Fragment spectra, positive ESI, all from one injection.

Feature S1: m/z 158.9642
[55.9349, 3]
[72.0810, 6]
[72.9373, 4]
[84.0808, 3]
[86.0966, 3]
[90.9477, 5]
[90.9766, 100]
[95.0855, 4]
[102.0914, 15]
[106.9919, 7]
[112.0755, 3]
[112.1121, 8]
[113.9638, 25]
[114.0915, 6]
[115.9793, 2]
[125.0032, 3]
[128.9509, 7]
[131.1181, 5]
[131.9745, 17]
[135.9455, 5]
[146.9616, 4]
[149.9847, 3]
Likely inorganic or metal-containing ion. A better scan would help confirm this. Estimated probability 0.78. Observed at 318 s.

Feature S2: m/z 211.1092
[57.0703, 8] C4H9+
[80.9480, 12]
[82.9449, 3]
[88.0757, 6]
[88.9526, 9]
[89.0598, 3]
[95.0856, 3]
[98.9842, 100] H4O4P+
[99.0441, 3]
[105.0336, 20]
[109.0652, 4]
[111.0805, 3]
[123.0806, 3]
[133.1015, 3]
[147.0250, 3]
[148.0276, 3]
[149.0599, 35]
[150.0633, 6]
[151.1118, 5]
[153.0912, 3]
[193.1229, 3]
[195.0771, 4]
Best ion formula, uncertain: C8H20O4P+. Class: Organic phosphoric acids and derivatives. Estimated probability 0.71. Observed at 317 s.
Possible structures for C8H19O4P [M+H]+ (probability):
Di-n-butyl phosphate, CCCCOP(=O)(O)OCCCC: 0.30
other: 0.70

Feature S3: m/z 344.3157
[69.0701, 2]
[70.0654, 14] C4H8N+
[80.9480, 2]
[88.0757, 100] C4H10NO+
[89.0597, 3]
[89.0790, 5]
[90.9767, 10]
[95.0856, 4]
[106.0863, 26] C4H12NO2+
[140.0685, 2]
[283.2632, 42] C18H35O2+ (loss of C2H7NO)
[284.2662, 9]
[344.3160, 46] precursor
Tentatively N,N-bis(2-hydroxyethyl)hexadecanamide, CCCCCCCCCCCCCCCC(=O)N(CCO)CCO or a related isomer (C20H41NO3, [M+H]+). Estimated probability 0.65. Observed at 314 s.
Possible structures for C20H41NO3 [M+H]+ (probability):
N,N-bis(2-hydroxyethyl)hexadecanamide, CCCCCCCCCCCCCCCC(=O)N(CCO)CCO: 0.65
2-(2-hydroxyethylamino)ethyl hexadecanoate, CCCCCCCCCCCCCCCC(=O)OCCNCCO (in silico): 0.04
other: 0.31

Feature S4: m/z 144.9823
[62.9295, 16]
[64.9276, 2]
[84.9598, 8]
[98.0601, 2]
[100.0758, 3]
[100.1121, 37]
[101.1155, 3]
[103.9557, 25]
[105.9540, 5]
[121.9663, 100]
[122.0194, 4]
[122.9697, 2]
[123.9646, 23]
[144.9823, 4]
Likely inorganic or metal-containing ion. Estimated probability 0.80. Observed at 311 s.

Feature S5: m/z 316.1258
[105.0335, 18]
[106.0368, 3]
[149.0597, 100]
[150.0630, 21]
Best ion formula, uncertain: C18H19O5+. What was isolated is the M+1 isotope of that ion. Estimated probability 0.81. Observed at 301 s.

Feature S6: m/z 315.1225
[57.0703, 7] C4H9+
[64.9778, 4]
[67.0545, 3]
[71.0858, 4] C5H11+
[81.0700, 4] C6H9+
[83.0857, 5] C6H11+
[90.9767, 2]
[95.0855, 3]
[105.0336, 13] C7H5O+ benzoyl
[109.1013, 4]
[121.1014, 6] C9H13+
[123.1170, 4]
[135.1169, 2]
[141.1277, 7]
[149.0599, 100] C9H9O2+ (*CCOC(=O)c1ccccc1)
[150.0631, 12]
[279.2322, 5]
Likely Diethylene glycol dibenzoate, O=C(OCCOCCOC(=O)c1ccccc1)c1ccccc1 (C18H18O5, [M+H]+). Estimated probability 0.80. Observed at 314 s.
Possible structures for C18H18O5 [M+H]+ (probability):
Diethylene glycol dibenzoate, O=C(OCCOCCOC(=O)c1ccccc1)c1ccccc1: 0.80
other: 0.20

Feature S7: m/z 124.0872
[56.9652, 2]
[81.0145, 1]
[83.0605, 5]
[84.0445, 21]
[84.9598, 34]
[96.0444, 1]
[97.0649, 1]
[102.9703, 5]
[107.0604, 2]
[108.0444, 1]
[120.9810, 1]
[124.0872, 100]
Best ion formula, uncertain: C6H10N3+. The call may need more than this one scan. Observed at 311 s.

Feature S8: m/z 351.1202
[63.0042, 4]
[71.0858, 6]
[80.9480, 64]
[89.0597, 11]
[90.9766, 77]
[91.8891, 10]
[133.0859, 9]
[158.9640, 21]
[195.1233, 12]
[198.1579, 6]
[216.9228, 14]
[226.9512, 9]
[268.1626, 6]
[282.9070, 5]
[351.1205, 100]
Composition C19H20NaO5+; not identified further. This ion alone may not settle the call. Some main peaks are unassigned, so the spectrum may be mixed. Observed at 318 s.

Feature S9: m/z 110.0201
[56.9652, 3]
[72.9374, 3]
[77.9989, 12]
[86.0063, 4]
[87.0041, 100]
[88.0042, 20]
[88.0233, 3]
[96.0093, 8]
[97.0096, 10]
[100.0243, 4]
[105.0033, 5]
Likely magnesium adduct ion: MgC2H4N3O+. Estimated probability 0.91. Observed at 305 s.

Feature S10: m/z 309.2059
[55.0547, 4] C4H7+
[57.0704, 5] C4H9+
[60.0448, 3]
[69.0702, 6] C5H9+
[71.0858, 10] C5H11+
[81.0700, 6] C6H9+
[83.0856, 4] C6H11+
[85.1013, 3]
[90.9766, 6]
[93.0698, 2]
[95.0855, 3]
[97.1012, 3]
[98.9842, 3]
[99.0804, 4] C6H11O+
[106.9506, 4]
[107.0857, 2]
[111.1170, 4]
[193.1227, 100] C12H17O2+
[194.1261, 17]
[268.2999, 4]
[291.1951, 4] C18H27O3+ (loss of H2O)
[293.2104, 4]
Likely formula C18H28O4 ([M+H]+, ion C18H29O4+). Estimated probability 0.85. Observed at 318 s.

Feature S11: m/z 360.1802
[77.0209, 4]
[149.0598, 100] C9H9O2+
[150.0633, 12]
[151.0760, 4]
[198.9547, 4]
Best ion formula, uncertain: C20H26NO5+. Estimated probability 0.83. Observed at 302 s.

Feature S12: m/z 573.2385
[59.0497, 5] C3H7O+
[74.9446, 5]
[89.0598, 6]
[91.8876, 9]
[127.8742, 5]
[133.0863, 5]
[146.0578, 19]
[148.0733, 21]
[202.0842, 100]
[203.0875, 17]
[263.9595, 5]
[281.1625, 5]
[315.1679, 60] C15H25NO6+•
[316.1712, 9]
[325.6541, 6]
[327.1673, 19] C16H25NO6+•
[398.7138, 6]
[435.4391, 5]
[437.2635, 42] C32H34F+
[438.2672, 14]
[466.1942, 5]
[505.2515, 11]
Best ion formula, uncertain: C33H34FN2O6+. A better scan would help confirm this. Estimated probability 0.72. Observed at 298 s.

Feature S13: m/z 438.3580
[57.0703, 10] C4H9+
[62.0604, 18] C2H8NO+
[67.0545, 6] C5H7+
[69.0701, 7] C5H9+
[71.0858, 12] C5H11+
[81.0699, 10] C6H9+
[83.0857, 6] C6H11+
[89.0596, 5]
[90.0069, 5]
[95.0854, 7] C7H11+
[107.0856, 6] C8H11+
[109.1011, 7] C8H13+
[151.0753, 5] C9H11O2+
[155.0103, 11]
[180.1019, 21] C10H14NO2+
[191.1071, 6] C12H15O2+
[268.2632, 8] C17H34NO+
[297.7814, 5]
[299.2579, 100] C18H35O3+
[303.1711, 4]
[331.9926, 5]
[369.2437, 5]
Best ion formula, uncertain: C26H48NO4+. A better scan would help confirm this. Estimated probability 0.70. Observed at 298 s.

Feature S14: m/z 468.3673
[81.0700, 9] C6H9+
[89.0597, 8]
[95.0854, 9] C7H11+
[107.0858, 7] C8H11+
[109.1015, 7] C8H13+
[119.0857, 8] C9H11+
[131.0857, 6] C10H11+
[133.0862, 8]
[133.1015, 7] C10H13+
[135.1171, 7] C10H15+
[145.1014, 14] C11H13+
[147.1171, 7] C11H15+
[159.1168, 13] C12H15+
[201.1642, 5] C15H21+
[213.1642, 8] C16H21+
[239.1484, 6]
[241.1952, 9] C18H25+
[255.2110, 8] C19H27+
[397.3103, 100] C27H41O2+ (loss of H9NO3)
[398.3139, 36]
[415.3203, 34] C27H43O3+ (loss of 2 H2O + NH3)
[416.3237, 9]
Likely trihydroxycholestanoic acid, CC(CCCC(C)C1CCC2C3C(O)CC4CC(O)CCC4(C)C3CC(O)C12C)C(=O)O (C27H46O5, [M+NH4]+). Estimated probability 0.75. Observed at 300 s.
Possible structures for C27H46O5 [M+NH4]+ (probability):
trihydroxycholestanoic acid, CC(CCCC(C)C1CCC2C3C(O)CC4CC(O)CCC4(C)C3CC(O)C12C)C(=O)O: 0.75
CC(CCCC(C)C1CC(O)C2C3C(O)CC4CC(O)CCC4(C)C3CCC12C)C(=O)O: 0.03
other: 0.22

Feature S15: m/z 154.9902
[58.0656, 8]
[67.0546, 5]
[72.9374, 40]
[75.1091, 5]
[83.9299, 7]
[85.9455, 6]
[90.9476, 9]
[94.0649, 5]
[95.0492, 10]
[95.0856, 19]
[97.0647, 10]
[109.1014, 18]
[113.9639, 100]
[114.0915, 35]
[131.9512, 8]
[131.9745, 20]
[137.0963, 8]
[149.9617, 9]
Likely iron adduct ion: FeC4H7N2O+. Estimated probability 0.96. Observed at 313 s.
